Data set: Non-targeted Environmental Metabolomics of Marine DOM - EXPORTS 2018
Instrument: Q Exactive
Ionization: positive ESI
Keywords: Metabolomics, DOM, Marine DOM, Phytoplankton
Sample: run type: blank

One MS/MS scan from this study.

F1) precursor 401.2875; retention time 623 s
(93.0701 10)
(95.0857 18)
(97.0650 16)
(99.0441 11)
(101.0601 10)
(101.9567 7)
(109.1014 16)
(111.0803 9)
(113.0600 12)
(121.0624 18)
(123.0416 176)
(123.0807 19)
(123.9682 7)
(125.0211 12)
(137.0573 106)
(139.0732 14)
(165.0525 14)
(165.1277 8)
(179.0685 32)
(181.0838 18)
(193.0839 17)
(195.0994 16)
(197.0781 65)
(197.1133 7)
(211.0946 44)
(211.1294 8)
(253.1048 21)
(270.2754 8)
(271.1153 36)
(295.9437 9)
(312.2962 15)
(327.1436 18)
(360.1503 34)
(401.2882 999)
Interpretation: Likely formula C20H42O6 ([M+Na]+, ion C20H42NaO6+). Another ion of the same compound would help confirm this.
Assigned peaks: 401.2882: precursor; 165.1277: C11H17O+; 139.0732: C6H12NaO2+; 113.0600: C6H9O2+; 111.0803: C7H11O+; 109.1014: C8H13+; 101.0601: C5H9O2+; 99.0441: C5H7O2+; 97.0650: C6H9O+; 95.0857: C7H11+; 93.0701: C7H9+
